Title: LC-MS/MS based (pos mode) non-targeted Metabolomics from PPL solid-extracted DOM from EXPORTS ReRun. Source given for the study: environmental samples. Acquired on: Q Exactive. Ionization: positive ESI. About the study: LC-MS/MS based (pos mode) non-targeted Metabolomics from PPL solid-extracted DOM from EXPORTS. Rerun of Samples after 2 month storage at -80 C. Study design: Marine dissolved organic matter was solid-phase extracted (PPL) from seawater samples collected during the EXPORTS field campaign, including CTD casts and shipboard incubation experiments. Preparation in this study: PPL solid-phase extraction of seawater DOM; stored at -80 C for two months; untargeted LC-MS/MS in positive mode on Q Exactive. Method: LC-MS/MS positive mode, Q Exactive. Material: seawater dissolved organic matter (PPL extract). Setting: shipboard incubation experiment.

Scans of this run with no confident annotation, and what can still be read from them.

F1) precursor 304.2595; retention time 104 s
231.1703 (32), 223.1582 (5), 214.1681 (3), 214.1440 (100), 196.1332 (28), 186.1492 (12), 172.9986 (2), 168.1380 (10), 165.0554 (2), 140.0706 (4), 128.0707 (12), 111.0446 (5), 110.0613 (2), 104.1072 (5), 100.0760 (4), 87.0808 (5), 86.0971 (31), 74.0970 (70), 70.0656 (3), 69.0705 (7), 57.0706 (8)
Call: Ion formula probably C15H34N3O3+. A better scan would help confirm this.
Annotated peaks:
  231.1703: C11H23N2O3+ loss of C4H11N
  186.1492: C10H20NO2+ loss of C5H14N2O
  140.0706: C7H10NO2+ loss of C8H24N2O
  128.0707: C6H10NO2+ loss of C9H24N2O
  111.0446: C6H7O2+ loss of C9H27N3O
  104.1072: C5H14NO+
  100.0760: C5H10NO+
  87.0808: C5H11O+
  86.0971: C5H12N+
  74.0970: C4H12N+
  69.0705: C5H9+
  57.0706: C4H9+

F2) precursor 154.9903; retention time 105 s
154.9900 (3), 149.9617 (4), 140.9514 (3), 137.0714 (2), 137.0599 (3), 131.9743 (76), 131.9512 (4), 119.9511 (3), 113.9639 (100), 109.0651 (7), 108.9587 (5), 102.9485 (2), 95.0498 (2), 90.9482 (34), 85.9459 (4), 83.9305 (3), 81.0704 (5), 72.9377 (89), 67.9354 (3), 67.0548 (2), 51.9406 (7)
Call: Likely inorganic or metal-containing ion.

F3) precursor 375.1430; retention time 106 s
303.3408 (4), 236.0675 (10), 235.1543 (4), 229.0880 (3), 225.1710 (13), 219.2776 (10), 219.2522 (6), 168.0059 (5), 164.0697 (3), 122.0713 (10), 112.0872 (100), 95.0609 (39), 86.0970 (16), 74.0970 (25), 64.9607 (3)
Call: Low-mass fragments fit 122.0713 C6H8N3+, 112.0872 C5H10N3+, 95.0609 C5H7N2+, 86.0970 C5H12N+, 74.0970 C4H12N+. Often a marker: 86.0970 (leucine or isoleucine immonium); isomers are possible.

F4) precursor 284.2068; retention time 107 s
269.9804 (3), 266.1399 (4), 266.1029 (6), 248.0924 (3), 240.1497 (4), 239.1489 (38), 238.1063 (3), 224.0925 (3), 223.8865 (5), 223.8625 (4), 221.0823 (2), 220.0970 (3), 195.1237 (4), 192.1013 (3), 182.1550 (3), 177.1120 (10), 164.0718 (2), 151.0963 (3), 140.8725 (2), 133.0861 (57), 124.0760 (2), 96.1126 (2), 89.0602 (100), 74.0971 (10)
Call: [M+NH4]+ of C12H26O6; best candidate, uncertain: 3,6,9,12,15-Pentaoxaheptadecan-1-ol, CCOCCOCCOCCOCCOCCO. Class: Organooxygen compounds.
Annotated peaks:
  239.1489: C10H23O6+ loss of C2H7N
  133.0861: C6H13O3+ loss of C6H17NO3
  89.0602: C4H9O2+ loss of C8H21NO4
Candidates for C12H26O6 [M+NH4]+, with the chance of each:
  3,6,9,12,15-Pentaoxaheptadecan-1-ol, CCOCCOCCOCCOCCOCCO: 53%
  something else: 47%

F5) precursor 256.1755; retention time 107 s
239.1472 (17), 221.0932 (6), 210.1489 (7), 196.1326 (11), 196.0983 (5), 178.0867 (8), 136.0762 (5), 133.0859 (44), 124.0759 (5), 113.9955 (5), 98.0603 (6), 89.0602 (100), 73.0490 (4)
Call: [M+NH4]+ of C10H22O6, probably pentaethylene glycol, OCCOCCOCCOCCOCCO. Class: Organooxygen compounds.
Annotated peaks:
  133.0859: C6H13O3+ (piece *CCOCCOCCO)
  89.0602: C4H9O2+ (piece *CCOCCO)
Candidates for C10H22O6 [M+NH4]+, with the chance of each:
  pentaethylene glycol, OCCOCCOCCOCCOCCO: 87%
  something else: 13%

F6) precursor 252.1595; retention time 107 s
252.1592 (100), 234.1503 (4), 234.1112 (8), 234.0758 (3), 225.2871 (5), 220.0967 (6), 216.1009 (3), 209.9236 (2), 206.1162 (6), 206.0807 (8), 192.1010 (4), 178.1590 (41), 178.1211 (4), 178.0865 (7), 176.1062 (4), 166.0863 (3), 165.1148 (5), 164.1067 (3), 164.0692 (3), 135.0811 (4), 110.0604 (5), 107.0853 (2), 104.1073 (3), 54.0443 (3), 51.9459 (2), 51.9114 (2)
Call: Ion formula probably C14H22NO3+.
Annotated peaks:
  252.1592: precursor
  234.1503: C14H20NO2+ loss of H2O
  178.1590: C12H20N+ loss of C2H2O3
  178.0865: C10H12NO2+ loss of C4H10O
  166.0863: C9H12NO2+ loss of C5H10O
  165.1148: C10H15NO+•
  164.1067: C10H14NO+ loss of C4H8O2
  135.0811: C9H11O+ loss of C5H11NO2
  110.0604: C6H8NO+ loss of C8H14O2
  107.0853: C8H11+ loss of C6H11NO3
  104.1073: C5H14NO+ loss of C9H8O2

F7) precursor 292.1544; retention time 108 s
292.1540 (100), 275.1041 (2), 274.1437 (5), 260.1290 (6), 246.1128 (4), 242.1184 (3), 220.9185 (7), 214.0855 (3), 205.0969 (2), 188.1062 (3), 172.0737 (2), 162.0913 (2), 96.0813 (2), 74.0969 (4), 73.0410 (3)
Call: C16H22NO4+; most likely C16H21NO4 as [M+H]+. No structure assigned.
Annotated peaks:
  292.1540: precursor
  274.1437: C16H20NO3+ loss of H2O
  260.1290: C15H18NO3+ loss of CH4O
  246.1128: C14H16NO3+ loss of C2H6O
  242.1184: C15H16NO2+ loss of CH6O2
  162.0913: C10H12NO+ loss of C6H10O3
  96.0813: C6H10N+ loss of C10H12O4
  74.0969: C4H12N+
Candidates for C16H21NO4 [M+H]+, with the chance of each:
  CCOC(=O)c1cc(C=CC(C)=CC(=O)OC)n(C)c1C: 17%
  C=CCN1C(=O)C(C(=O)OC)=C2CC3(O)CCC(C3)C21C: 6%
  COCCCCN1C(=O)C(C)(C)c2ccc(C(=O)O)cc21: 4%
  something else: 73%

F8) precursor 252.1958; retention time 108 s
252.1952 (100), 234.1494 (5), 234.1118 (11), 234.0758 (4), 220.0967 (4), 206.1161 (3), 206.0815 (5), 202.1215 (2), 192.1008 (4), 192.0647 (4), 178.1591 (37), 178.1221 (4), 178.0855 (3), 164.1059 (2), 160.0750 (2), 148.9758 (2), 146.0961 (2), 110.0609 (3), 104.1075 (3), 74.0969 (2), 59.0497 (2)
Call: Ion formula probably C15H26NO2+.
Annotated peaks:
  252.1952: precursor
  178.1591: C12H20N+ loss of C3H6O2
  178.1221: C11H16NO+ loss of C4H10O
  110.0609: C6H8NO+ loss of C9H18O
  104.1075: C5H14NO+ loss of C10H12O
  74.0969: C4H12N+ loss of C11H14O2
  59.0497: C3H7O+ loss of C12H19NO

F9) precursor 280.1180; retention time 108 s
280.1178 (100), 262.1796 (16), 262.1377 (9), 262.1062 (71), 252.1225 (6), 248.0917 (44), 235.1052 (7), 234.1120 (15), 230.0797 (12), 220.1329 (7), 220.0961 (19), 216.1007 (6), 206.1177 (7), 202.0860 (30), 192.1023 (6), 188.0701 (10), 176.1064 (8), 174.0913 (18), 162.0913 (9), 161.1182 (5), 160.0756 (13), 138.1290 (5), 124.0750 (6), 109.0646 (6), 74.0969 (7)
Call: The ion is C14H18NO5+.

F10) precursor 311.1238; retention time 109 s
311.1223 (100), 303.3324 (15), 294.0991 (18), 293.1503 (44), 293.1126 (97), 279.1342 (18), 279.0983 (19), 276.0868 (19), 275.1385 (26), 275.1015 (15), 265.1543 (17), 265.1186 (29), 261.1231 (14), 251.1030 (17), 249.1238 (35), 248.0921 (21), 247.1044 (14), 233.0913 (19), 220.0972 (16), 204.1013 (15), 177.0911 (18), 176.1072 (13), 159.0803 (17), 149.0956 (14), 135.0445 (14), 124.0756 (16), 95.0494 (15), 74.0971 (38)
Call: Precursor loses NH3 to 294.0991, CH4O to 279.0983, H2O + NH3 to 276.0868, CH2O2 to 265.1186. Low-mass fragments fit 124.0756 C7H10NO+, 95.0494 C6H7O+, 74.0971 C4H12N+.

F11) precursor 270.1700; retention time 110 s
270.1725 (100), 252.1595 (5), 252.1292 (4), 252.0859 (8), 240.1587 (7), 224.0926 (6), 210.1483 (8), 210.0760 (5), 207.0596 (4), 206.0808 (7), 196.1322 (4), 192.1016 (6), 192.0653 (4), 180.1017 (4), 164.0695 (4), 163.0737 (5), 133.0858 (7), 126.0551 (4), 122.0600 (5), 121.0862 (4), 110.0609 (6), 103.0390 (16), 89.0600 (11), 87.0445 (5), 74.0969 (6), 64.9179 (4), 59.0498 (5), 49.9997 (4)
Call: Precursor loses H2O to 252.1595, C2H4O2 to 210.1483. Low-mass fragments fit 133.0858 C6H13O3+, 126.0551 C6H8NO2+, 122.0600 C7H8NO+, 121.0862 C5H13O3+, 103.0390 C4H7O3+, 89.0600 C4H9O2+, 87.0445 C4H7O2+, 74.0969 C4H12N+, 59.0498 C3H7O+. Often a marker: 133.0858 (polyethylene glycol unit), 89.0600 (polyethylene glycol unit); isomers are possible.

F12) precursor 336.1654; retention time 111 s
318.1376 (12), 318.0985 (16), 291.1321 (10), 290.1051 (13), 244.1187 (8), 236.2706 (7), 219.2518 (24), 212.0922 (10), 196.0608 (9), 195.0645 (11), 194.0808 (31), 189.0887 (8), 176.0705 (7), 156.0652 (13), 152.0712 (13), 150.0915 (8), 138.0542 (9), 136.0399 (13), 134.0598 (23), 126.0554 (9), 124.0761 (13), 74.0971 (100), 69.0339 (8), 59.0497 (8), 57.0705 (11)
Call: C14H26NO8+; most likely C14H25NO8 as [M+H]+. No structure assigned.
Annotated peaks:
  244.1187: C11H18NO5+ loss of C3H8O3
  176.0705: C10H10NO2+ loss of C4H16O6
  156.0652: C7H10NO3+ loss of C7H16O5
  152.0712: C8H10NO2+ loss of C6H16O6
  150.0915: C9H12NO+ loss of C5H14O7
  136.0399: C7H6NO2+
  134.0598: C8H8NO+
  126.0554: C6H8NO2+
  124.0761: C7H10NO+
  74.0971: C4H12N+
  69.0339: C4H5O+
  59.0497: C3H7O+
  57.0705: C4H9+

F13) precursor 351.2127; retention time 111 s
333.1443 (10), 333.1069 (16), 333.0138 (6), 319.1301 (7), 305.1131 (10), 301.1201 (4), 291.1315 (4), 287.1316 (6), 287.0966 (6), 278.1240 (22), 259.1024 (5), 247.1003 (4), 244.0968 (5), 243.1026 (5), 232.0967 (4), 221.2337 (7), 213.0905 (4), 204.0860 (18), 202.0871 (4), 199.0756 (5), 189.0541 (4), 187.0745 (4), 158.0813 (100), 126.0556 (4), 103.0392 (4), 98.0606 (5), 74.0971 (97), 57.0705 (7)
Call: Low-mass fragments fit 158.0813 C7H12NO3+, 98.0606 C5H8NO+, 74.0971 C4H12N+. Ranked ion formulas (unconfirmed): C15H31N2O7+, score 0.35.

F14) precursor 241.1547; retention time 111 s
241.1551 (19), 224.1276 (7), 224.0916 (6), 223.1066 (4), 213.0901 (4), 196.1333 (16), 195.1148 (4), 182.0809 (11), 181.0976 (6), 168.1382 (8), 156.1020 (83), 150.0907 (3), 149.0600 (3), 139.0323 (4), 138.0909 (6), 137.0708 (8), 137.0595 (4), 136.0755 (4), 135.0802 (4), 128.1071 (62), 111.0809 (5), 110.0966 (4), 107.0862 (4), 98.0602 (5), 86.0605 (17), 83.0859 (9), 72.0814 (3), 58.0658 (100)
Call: C12H21N2O3+; most likely C12H20N2O3 as [M+H]+. No structure assigned.
Annotated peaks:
  241.1551: precursor
  196.1333: C11H18NO2+ loss of CH3NO
  182.0809: C9H12NO3+ loss of C3H9N
  181.0976: C9H13N2O2+ loss of C3H8O
  168.1382: C10H18NO+ loss of C2H3NO2
  156.1020: C8H14NO2+ loss of C4H7NO
  138.0909: C8H12NO+ loss of C4H9NO2
  137.0708: C7H9N2O+ loss of C5H12O2
  128.1071: C7H14NO+ loss of C5H7NO2
  111.0809: C7H11O+ loss of C5H10N2O2
  98.0602: C5H8NO+ loss of C7H13NO2
  86.0605: C4H8NO+ loss of C8H13NO2
  83.0859: C6H11+ loss of C6H10N2O3
  58.0658: C3H8N+ loss of C9H13NO3

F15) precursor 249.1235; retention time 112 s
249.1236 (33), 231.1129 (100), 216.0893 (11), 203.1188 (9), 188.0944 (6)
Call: C13H17N2O3+; most likely C13H16N2O3 as [M+H]+. No structure assigned.
Annotated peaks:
  249.1236: precursor
  231.1129: C13H15N2O2+ loss of H2O
  216.0893: C12H12N2O2+•
  203.1188: C12H15N2O+ loss of CH2O2

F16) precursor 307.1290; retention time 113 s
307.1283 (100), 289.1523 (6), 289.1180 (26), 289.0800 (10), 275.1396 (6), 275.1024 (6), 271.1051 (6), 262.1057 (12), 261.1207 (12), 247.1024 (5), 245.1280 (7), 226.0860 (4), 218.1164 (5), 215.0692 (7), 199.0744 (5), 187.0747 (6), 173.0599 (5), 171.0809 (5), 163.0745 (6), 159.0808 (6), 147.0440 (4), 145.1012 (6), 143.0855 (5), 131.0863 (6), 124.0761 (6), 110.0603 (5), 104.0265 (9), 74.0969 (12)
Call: Ion formula probably C15H19N2O5+.

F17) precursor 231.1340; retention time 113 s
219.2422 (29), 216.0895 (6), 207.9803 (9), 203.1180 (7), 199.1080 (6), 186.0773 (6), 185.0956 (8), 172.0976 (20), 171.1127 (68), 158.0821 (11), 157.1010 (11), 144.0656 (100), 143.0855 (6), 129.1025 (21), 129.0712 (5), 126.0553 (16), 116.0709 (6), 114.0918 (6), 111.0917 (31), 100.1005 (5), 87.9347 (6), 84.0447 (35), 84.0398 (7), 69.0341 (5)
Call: C10H19N2O4+; most likely C10H18N2O4 as [M+H]+. No structure assigned. Class: Carboxylic acids and derivatives.
Annotated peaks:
  199.1080: C9H15N2O3+ loss of CH4O
  186.0773: C8H12NO4+ loss of C2H7N
  172.0976: C8H14NO3+ loss of C2H5NO
  171.1127: C8H15N2O2+ loss of C2H4O2
  158.0821: C7H12NO3+ loss of C3H7NO
  144.0656: C6H10NO3+ loss of C4H9NO
  129.1025: C6H13N2O+ loss of C4H6O3
  126.0553: C6H8NO2+ loss of C4H11NO2
  116.0709: C5H10NO2+ loss of C5H9NO2
  114.0918: C6H12NO+ loss of C4H7NO3
  111.0917: C6H11N2+ loss of C4H8O4
  84.0447: C4H6NO+ loss of C6H13NO3
  69.0341: C4H5O+ loss of C6H14N2O3

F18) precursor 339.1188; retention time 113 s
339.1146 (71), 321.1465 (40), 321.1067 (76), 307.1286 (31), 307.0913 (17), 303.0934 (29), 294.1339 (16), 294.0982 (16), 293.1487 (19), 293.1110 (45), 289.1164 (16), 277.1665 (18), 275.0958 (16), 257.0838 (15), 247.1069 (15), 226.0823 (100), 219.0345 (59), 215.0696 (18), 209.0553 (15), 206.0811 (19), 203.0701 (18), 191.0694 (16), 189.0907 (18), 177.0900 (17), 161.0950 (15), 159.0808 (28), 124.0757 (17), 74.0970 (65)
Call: Ion formula probably C15H19N2O7+. A better scan would help confirm this.

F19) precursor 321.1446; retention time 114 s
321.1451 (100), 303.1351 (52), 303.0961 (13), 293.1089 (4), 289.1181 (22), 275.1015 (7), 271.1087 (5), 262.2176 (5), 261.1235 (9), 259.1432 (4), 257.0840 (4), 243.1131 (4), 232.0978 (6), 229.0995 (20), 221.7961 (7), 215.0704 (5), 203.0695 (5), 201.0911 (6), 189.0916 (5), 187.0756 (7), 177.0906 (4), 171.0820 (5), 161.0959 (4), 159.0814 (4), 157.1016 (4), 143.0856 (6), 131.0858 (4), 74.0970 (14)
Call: C16H21N2O5+; most likely C16H20N2O5 as [M+H]+. No structure assigned.
Annotated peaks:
  321.1451: precursor
  303.1351: C16H19N2O4+ loss of H2O
  289.1181: C15H17N2O4+ loss of CH4O
  271.1087: C15H15N2O3+ loss of CH6O2
  261.1235: C14H17N2O3+ loss of C2H4O2
  243.1131: C14H15N2O2+ loss of C2H6O3
  232.0978: C13H14NO3+ loss of C3H7NO2
  215.0704: C13H11O3+ loss of C3H10N2O2
  201.0911: C13H13O2+ loss of C3H8N2O3
  189.0916: C12H13O2+ loss of C4H8N2O3
  187.0756: C12H11O2+ loss of C4H10N2O3
  177.0906: C11H13O2+ loss of C5H8N2O3
  161.0959: C11H13O+ loss of C5H8N2O4
  159.0814: C11H11O+ loss of C5H10N2O4
  157.1016: C12H13+ loss of C4H8N2O5
  143.0856: C11H11+ loss of C5H10N2O5
  131.0858: C10H11+ loss of C6H10N2O5
  74.0970: C4H12N+
